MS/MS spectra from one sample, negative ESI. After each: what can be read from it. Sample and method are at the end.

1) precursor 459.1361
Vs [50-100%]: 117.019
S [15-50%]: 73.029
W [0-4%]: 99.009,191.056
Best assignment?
Ion formula probably C16H27O15-. Collision energy 27.5.
Fragment ions: 73.029 C3H5O2-; 117.019 C4H5O4-

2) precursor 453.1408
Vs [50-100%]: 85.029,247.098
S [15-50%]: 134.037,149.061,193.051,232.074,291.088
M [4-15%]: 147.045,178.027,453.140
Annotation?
Likely formula C21H26O11 ([M-H]-, ion C21H25O11-). Collision energy 27.5.
Fragment ions: 85.029 C4H5O2-; 134.037 C8H6O2-•; 147.045 C9H7O2-; 149.061 C9H9O2-; 193.051 C10H9O4-; 232.074 C13H12O4-•; 247.098 C14H15O4-; 291.088 C15H15O6-; 453.140 C21H25O11- (precursor)

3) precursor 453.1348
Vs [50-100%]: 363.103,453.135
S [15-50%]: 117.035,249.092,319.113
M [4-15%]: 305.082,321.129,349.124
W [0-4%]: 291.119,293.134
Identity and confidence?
Tentative formulas, best first: C28H21O6- 0.87. Top candidate: [M-H]- of C28H22O6. Under C28H21O6-: fragments: 363.103 C25H15O3-, 349.124 C25H17O2-, 321.129 C24H17O-, 319.113 C24H15O-, 305.082 C19H13O4-, 293.134 C23H17-, 291.119 C23H15-, 249.092 C17H13O2-, 117.035 C8H5O-. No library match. Collision energy 27.5.

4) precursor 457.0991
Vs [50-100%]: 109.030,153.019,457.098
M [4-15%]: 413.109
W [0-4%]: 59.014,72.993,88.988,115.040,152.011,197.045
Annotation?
Ion formula probably C19H21O13-. Collision energy 27.5.
Fragment ions: 109.030 C6H5O2-; 153.019 C7H5O4-; 413.109 C18H21O11- loss of CO2; 457.098 C19H21O13- (precursor)

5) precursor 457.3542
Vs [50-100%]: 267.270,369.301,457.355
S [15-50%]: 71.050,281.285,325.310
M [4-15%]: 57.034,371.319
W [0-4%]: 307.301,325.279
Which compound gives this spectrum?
Ion formula probably C26H49O6-. Collision energy 27.5.
Fragment ions: 57.034 C3H5O-; 71.050 C4H7O-; 267.270 C18H35O-; 281.285 C19H37O-; 325.310 C21H41O2-; 369.301 C22H41O4- loss of C4H8O2; 371.319 C22H43O4- loss of C4H6O2; 457.355 C26H49O6- (precursor)

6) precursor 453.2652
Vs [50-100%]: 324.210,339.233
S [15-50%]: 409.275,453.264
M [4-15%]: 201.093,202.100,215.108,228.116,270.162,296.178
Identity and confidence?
Ion formula probably C28H37O5-. Collision energy 27.5.
Fragment ions: 201.093 C13H13O2-; 215.108 C14H15O2-; 324.210 C22H28O2-•; 339.233 C23H31O2-; 409.275 C27H37O3- loss of CO2; 453.264 C28H37O5- (precursor)

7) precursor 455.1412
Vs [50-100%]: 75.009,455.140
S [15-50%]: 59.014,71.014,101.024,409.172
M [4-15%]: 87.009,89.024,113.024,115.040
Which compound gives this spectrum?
Likely formula C17H28O14 ([M-H]-, ion C17H27O14-). Collision energy 27.5.
Fragment ions: 59.014 C2H3O2-; 71.014 C3H3O2-; 75.009 C2H3O3-; 87.009 C3H3O3-; 89.024 C3H5O3-; 101.024 C4H5O3-; 113.024 C5H5O3-; 115.040 C5H7O3-; 455.140 C17H27O14- (precursor)

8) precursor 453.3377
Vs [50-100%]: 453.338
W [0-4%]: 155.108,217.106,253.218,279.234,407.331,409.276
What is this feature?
The ion is C30H45O3-. Collision energy 27.5.
Fragment ions: 155.108 C9H15O2-; 253.218 C16H29O2-; 407.331 C29H43O- loss of CH2O2; 409.276 C27H37O3- loss of C3H8; 453.338 C30H45O3- (precursor)

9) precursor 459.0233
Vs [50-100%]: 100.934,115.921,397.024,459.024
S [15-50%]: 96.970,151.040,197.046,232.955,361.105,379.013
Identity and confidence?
Reads as inorganic or metal-containing ion. Collision energy 27.5.

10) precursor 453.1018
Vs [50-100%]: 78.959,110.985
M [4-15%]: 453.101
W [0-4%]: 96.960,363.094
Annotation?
Ion formula probably C13H26O15P-. Collision energy 27.5.
Fragment ions: 78.959 O3P-; 110.985 CH4O4P-; 453.101 C13H26O15P- (precursor)

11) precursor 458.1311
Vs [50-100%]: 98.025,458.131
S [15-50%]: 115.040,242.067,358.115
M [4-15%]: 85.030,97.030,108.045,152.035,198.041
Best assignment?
Tentative formulas, best first: C19H24NO12- 0.88. Top candidate: [M-H]- of C19H25NO12. Under C19H24NO12-: assigned ions: 358.115 C15H20NO9-, 242.067 C10H12NO6-, 198.041 C8H8NO5-, 152.035 C7H6NO3-, 115.040 C5H7O3-, 108.045 C6H6NO-, 98.025 C4H4NO2-, 97.030 C5H5O2-, 85.030 C4H5O2-. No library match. Collision energy 27.5.

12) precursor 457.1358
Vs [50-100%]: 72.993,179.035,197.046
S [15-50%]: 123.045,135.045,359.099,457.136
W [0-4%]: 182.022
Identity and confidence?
Likely formula C20H26O12 ([M-H]-, ion C20H25O12-). Collision energy 27.5.
Fragment ions: 72.993 C2HO3-; 123.045 C7H7O2-; 135.045 C8H7O2-; 179.035 C9H7O4-; 197.046 C9H9O5-; 359.099 C15H19O10- loss of C5H6O2; 457.136 C20H25O12- (precursor)

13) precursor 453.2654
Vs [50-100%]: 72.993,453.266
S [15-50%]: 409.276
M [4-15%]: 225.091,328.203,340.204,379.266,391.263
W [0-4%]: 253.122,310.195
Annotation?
Ion formula probably C28H37O5-. Collision energy 27.5.
Fragment ions: 72.993 C2HO3-; 379.266 C26H35O2- loss of C2H2O3; 409.276 C27H37O3- loss of CO2; 453.266 C28H37O5- (precursor)

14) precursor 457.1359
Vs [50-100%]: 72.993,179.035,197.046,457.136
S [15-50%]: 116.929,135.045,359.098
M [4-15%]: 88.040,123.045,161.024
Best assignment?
Likely formula C20H26O12 ([M-H]-, ion C20H25O12-). Collision energy 27.5.
Fragment ions: 72.993 C2HO3-; 123.045 C7H7O2-; 135.045 C8H7O2-; 161.024 C9H5O3-; 179.035 C9H7O4-; 197.046 C9H9O5-; 359.098 C15H19O10- loss of C5H6O2; 457.136 C20H25O12- (precursor)

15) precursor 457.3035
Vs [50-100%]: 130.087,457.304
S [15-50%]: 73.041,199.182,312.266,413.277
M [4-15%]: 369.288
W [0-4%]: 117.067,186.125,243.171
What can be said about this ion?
Likely formula C22H42N4O6 ([M-H]-, ion C22H41N4O6-). Collision energy 27.5.
Fragment ions: 73.041 C2H5N2O-; 117.067 C4H9N2O2-; 130.087 C6H12NO2-; 186.125 C8H16N3O2-; 199.182 C11H23N2O-; 243.171 C12H23N2O3-; 312.266 C17H34N3O2-; 369.288 C19H37N4O3- loss of C3H4O3; 413.277 C20H37N4O5- loss of C2H4O; 457.304 C22H41N4O6- (precursor)

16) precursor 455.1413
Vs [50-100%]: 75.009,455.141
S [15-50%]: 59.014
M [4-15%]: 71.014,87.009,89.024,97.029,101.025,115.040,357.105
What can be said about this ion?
Likely formula C17H28O14 ([M-H]-, ion C17H27O14-). Collision energy 27.5.
Fragment ions: 59.014 C2H3O2-; 71.014 C3H3O2-; 75.009 C2H3O3-; 87.009 C3H3O3-; 89.024 C3H5O3-; 97.029 C5H5O2-; 101.025 C4H5O3-; 115.040 C5H7O3-; 357.105 C12H21O12- loss of C5H6O2; 455.141 C17H27O14- (precursor)

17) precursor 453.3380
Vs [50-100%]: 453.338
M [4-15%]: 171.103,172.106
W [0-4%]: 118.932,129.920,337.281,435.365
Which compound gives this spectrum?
Ion formula probably C30H45O3-. Collision energy 27.5.
Fragment ions: 171.103 C9H15O3-; 453.338 C30H45O3- (precursor)

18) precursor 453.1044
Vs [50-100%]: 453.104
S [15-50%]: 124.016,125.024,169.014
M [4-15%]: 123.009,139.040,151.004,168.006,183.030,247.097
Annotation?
[M-H]- of C20H22O12; a weak lead is COc1cc(O)cc(OC2OC(COC(=O)c3cc(O)c(O)c(O)c3)C(O)C(O)C2O)c1 or something close to it. Class: Organooxygen compounds. Collision energy 27.5.
Fragment ions: 124.016 C6H4O3-•; 125.024 C6H5O3-; 139.040 C7H7O3-; 168.006 C7H4O5-•; 169.014 C7H5O5-; 183.030 C8H7O5-; 247.097 C14H15O4-; 453.104 C20H21O12- (precursor)

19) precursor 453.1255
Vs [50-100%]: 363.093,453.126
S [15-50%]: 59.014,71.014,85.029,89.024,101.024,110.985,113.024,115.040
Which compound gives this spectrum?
Ion formula probably C17H25O14-. Collision energy 27.5.
Fragment ions: 59.014 C2H3O2-; 71.014 C3H3O2-; 85.029 C4H5O2-; 89.024 C3H5O3-; 101.024 C4H5O3-; 113.024 C5H5O3-; 115.040 C5H7O3-; 363.093 C14H19O11- loss of C3H6O3; 453.126 C17H25O14- (precursor)

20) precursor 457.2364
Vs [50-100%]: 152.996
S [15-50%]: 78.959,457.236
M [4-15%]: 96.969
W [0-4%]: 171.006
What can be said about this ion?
A weak lead: LPA 20:4, C23H39O7P, [M-H]-. Collision energy 27.5.
Fragment ions: 78.959 O3P-; 96.969 H2O4P-; 152.996 C3H6O5P-; 457.236 C23H38O7P- (precursor)

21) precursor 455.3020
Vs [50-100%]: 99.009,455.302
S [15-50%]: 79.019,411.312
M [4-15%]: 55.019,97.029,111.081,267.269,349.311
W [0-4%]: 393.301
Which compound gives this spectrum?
Ion formula probably C25H43O7-. Collision energy 27.5.
Fragment ions: 55.019 C3H3O-; 79.019 C5H3O-; 97.029 C5H5O2-; 99.009 C4H3O3-; 111.081 C7H11O-; 267.269 C18H35O-; 349.311 C23H41O2-; 411.312 C24H43O5- loss of CO2; 455.302 C25H43O7- (precursor)

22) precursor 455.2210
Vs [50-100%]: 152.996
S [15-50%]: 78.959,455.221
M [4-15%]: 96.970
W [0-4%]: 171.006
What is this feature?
A weak lead: LPA 20:5, C23H37O7P, [M-H]-. Collision energy 27.5.
Fragment ions: 78.959 O3P-; 96.970 H2O4P-; 152.996 C3H6O5P-; 455.221 C23H36O7P- (precursor)

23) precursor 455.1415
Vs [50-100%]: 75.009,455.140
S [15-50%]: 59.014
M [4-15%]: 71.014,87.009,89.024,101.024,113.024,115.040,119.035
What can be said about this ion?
Likely formula C17H28O14 ([M-H]-, ion C17H27O14-). Collision energy 27.5.
Fragment ions: 59.014 C2H3O2-; 71.014 C3H3O2-; 75.009 C2H3O3-; 87.009 C3H3O3-; 89.024 C3H5O3-; 101.024 C4H5O3-; 113.024 C5H5O3-; 115.040 C5H7O3-; 119.035 C4H7O4-; 455.140 C17H27O14- (precursor)

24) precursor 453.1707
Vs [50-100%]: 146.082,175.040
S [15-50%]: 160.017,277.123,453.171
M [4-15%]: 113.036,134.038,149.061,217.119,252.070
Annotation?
Fragments with one fitting formula: 146.082 C6H12NO3-, 113.036 C4H5N2O2-. Tentative formulas, best first: C21H29N2O7S- 0.37. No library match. Collision energy 27.5.

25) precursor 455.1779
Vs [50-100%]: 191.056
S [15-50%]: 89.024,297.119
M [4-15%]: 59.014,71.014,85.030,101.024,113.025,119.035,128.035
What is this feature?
Ion formula probably C18H31O13-. Collision energy 27.5.
Fragment ions: 59.014 C2H3O2-; 71.014 C3H3O2-; 85.030 C4H5O2-; 89.024 C3H5O3-; 101.024 C4H5O3-; 113.025 C5H5O3-; 119.035 C4H7O4-; 191.056 C7H11O6-; 297.119 C11H21O9-

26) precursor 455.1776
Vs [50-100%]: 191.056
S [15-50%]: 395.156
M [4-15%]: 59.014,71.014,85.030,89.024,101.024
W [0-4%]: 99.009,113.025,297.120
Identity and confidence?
Ion formula probably C18H31O13-. Collision energy 27.5.
Fragment ions: 59.014 C2H3O2-; 71.014 C3H3O2-; 85.030 C4H5O2-; 89.024 C3H5O3-; 101.024 C4H5O3-; 191.056 C7H11O6-; 395.156 C16H27O11- loss of C2H4O2

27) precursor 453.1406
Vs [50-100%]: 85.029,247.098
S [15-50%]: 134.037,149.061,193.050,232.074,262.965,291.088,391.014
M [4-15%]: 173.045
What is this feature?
Likely formula C21H26O11 ([M-H]-, ion C21H25O11-). Collision energy 27.5.
Fragment ions: 85.029 C4H5O2-; 134.037 C8H6O2-•; 149.061 C9H9O2-; 173.045 C7H9O5-; 193.050 C10H9O4-; 232.074 C13H12O4-•; 247.098 C14H15O4-; 291.088 C15H15O6-

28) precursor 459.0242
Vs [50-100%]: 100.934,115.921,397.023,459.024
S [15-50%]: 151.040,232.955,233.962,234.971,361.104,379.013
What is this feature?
Reads as inorganic or metal-containing ion. Collision energy 27.5.

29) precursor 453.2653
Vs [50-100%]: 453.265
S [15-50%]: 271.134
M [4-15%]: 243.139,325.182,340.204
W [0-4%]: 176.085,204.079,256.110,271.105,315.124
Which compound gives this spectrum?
Ion formula probably C28H37O5-. Collision energy 27.5.
Fragment ions: 243.139 C16H19O2-; 271.134 C17H19O3-; 315.124 C18H19O5-; 325.182 C21H25O3-; 340.204 C22H28O3-•; 453.265 C28H37O5- (precursor)

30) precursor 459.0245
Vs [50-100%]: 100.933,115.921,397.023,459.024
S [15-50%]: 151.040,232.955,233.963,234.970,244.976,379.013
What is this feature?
Reads as inorganic or metal-containing ion. Collision energy 27.5.

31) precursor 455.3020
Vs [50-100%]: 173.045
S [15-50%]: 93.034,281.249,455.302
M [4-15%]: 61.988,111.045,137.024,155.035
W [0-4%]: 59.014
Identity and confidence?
Ion formula probably C25H43O7-. Collision energy 27.5.
Fragment ions: 93.034 C6H5O-; 111.045 C6H7O2-; 137.024 C7H5O3-; 155.035 C7H7O4-; 173.045 C7H9O5-; 281.249 C18H33O2-; 455.302 C25H43O7- (precursor)

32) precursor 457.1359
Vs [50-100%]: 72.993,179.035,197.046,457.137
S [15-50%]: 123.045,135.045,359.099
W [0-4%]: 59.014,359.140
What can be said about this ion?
Likely formula C20H26O12 ([M-H]-, ion C20H25O12-). Collision energy 27.5.
Fragment ions: 72.993 C2HO3-; 123.045 C7H7O2-; 135.045 C8H7O2-; 179.035 C9H7O4-; 197.046 C9H9O5-; 359.099 C15H19O10- loss of C5H6O2; 457.137 C20H25O12- (precursor)

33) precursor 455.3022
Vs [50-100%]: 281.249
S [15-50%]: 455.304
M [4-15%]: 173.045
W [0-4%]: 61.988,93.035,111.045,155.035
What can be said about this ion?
Ion formula probably C25H43O7-. Collision energy 27.5.
Fragment ions: 173.045 C7H9O5-; 281.249 C18H33O2-; 455.304 C25H43O7- (precursor)
Structure candidates for C24H42O5 [M+HCOO]-, most likely first: 0.26 CCCCCCCCC=CCCCCCCCC(=O)OC1COC2C(O)COC12; 0.74 other

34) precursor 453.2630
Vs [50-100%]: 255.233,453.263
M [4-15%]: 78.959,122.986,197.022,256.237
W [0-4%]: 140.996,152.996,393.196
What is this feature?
Tentative formulas, best first: C21H42O8P- 0.74. Top candidate: [M-H]- of C21H43O8P. Under C21H42O8P-: fragment formulas: 255.233 C16H31O2-, 197.022 C5H10O6P-, 122.986 C2H4O4P-, 78.959 O3P-. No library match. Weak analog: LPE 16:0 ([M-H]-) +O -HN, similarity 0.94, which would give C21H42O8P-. Collision energy 27.5.

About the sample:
Study organism: Coptis chinensis
Mass spectrometer: Q Exactive
Project: Reference metabolome of Coptis chinensis, several tissues, redundant spectra removed
